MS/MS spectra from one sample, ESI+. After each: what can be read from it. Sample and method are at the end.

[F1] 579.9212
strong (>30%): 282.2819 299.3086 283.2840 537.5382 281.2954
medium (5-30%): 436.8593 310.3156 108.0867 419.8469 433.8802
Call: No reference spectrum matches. No confident formula. RT 610 s.

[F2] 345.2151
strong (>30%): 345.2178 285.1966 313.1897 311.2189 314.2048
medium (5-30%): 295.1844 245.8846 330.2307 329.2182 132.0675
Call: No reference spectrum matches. No confident formula. Mass differences fit CH4O to 313.1897, C2H4O2 to 285.1966. RT 258 s.

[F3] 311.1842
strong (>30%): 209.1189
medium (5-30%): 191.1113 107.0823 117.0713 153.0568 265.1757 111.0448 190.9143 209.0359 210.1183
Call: Ion formula probably C17H27O5+. RT 362 s.

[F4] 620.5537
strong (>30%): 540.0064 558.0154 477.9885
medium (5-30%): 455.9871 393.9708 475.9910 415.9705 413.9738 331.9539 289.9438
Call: Reads as inorganic or metal-containing ion. RT 73 s.

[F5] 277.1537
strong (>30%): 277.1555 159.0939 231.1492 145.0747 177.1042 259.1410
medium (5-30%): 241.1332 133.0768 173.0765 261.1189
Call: Ion formula probably C15H21N2O3+. RT 170 s.
Fragment ions: m/z 133.0768 C8H9N2+; m/z 145.0747 C9H9N2+; m/z 177.1042 C10H13N2O+; m/z 231.1492 C14H19N2O+ (loss of CH2O2); m/z 241.1332 C15H17N2O+ (loss of 2 H2O); m/z 259.1410 C15H19N2O2+ (loss of H2O); m/z 277.1555 C15H21N2O3+ precursor

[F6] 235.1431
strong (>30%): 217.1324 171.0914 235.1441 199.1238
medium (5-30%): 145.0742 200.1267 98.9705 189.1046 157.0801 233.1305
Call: Ion formula probably C13H19N2O2+. Much of the strong signal is not assigned to this ion. RT 143 s.

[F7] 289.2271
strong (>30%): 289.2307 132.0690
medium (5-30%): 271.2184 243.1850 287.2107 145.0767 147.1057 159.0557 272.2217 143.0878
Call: Ion formula probably C18H29N2O+. RT 262 s.

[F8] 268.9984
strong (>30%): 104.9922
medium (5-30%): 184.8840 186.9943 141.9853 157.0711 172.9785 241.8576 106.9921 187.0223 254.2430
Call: Likely salt cluster ion: C6H9O6Na4+. This scan alone may not settle the call. RT 551 s.

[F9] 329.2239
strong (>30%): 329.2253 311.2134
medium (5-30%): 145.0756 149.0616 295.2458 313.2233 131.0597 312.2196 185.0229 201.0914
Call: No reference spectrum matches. Ranked ion formulas (unconfirmed): C17H33N2O2S+ (50% of fragment height); C20H29N2O2+ (51% of fragment height). Mass differences fit H2O to 311.2134. RT 271 s.

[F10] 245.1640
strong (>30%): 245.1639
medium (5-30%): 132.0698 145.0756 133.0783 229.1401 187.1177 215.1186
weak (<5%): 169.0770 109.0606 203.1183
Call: Ion formula probably C15H21N2O+. RT 201 s.

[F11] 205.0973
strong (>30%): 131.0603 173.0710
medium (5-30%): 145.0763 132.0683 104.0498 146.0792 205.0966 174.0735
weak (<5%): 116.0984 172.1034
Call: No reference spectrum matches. Ranked ion formulas (unconfirmed): C11H13N2O2+ (48% of fragment height); C9H18O3P+ (46% of fragment height). Mass differences fit CH4O to 173.0710, C2H4O2 to 145.0763. RT 97 s.

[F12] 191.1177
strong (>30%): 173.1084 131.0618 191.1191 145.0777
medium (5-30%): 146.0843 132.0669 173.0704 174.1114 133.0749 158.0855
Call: C11H15N2O+; most likely C11H14N2O as [M+H]+. No structure assigned. RT 50 s.
Fragment ions: m/z 131.0618 C8H7N2+ (loss of C3H8O); m/z 133.0749 C8H9N2+ (loss of C3H6O); m/z 145.0777 C9H9N2+ (loss of C2H6O); m/z 173.1084 C11H13N2+ (loss of H2O); m/z 191.1191 C11H15N2O+ precursor

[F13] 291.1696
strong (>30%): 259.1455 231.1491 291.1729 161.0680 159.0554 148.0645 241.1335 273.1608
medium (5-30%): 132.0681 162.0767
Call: Ion formula probably C16H23N2O3+. RT 228 s.

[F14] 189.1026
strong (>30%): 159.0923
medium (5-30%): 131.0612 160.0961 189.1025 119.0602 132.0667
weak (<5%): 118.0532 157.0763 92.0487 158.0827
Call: C11H13N2O+; most likely C11H12N2O as [M+H]+. No structure assigned. RT 93 s.
Fragment ions: m/z 119.0602 C7H7N2+ (loss of C4H6O); m/z 131.0612 C8H7N2+ (loss of C3H6O); m/z 159.0923 C10H11N2+ (loss of CH2O); m/z 189.1025 C11H13N2O+ precursor

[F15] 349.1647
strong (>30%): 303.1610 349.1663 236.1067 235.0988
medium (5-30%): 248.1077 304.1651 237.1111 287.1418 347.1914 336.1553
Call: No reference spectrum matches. Ranked ion formulas (unconfirmed): C20H21N4O2+ (75% of fragment height). Mass differences fit CH2O2 to 303.1610. RT 227 s.

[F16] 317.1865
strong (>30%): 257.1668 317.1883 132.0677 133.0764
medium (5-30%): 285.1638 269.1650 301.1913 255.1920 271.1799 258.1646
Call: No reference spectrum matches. No confident formula. Mass differences fit CH4O to 285.1638, CH2O2 to 271.1799, C2H4O2 to 257.1668. RT 224 s.

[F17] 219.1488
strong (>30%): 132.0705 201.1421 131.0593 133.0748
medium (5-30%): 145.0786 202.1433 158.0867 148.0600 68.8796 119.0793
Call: Ion formula C13H19N2O+; adduct and structure open. This scan alone may not settle the call. Much of the strong signal is not assigned to this ion. RT 221 s.

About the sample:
MS platform: impact
Preparation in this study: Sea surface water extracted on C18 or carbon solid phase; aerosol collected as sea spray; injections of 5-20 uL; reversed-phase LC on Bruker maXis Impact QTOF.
Study design: Marine sea surface water and sea spray aerosol samples were collected over a period of weeks in a mesocosm-type study (CAICE). Surface water was extracted on C18 or carbon (CARB) solid-phase filters and compared with aerosol samples by LC-MS.
Sample: extract: carbon solid-phase filter; method: injection 20 uL; material: sea surface water
Title: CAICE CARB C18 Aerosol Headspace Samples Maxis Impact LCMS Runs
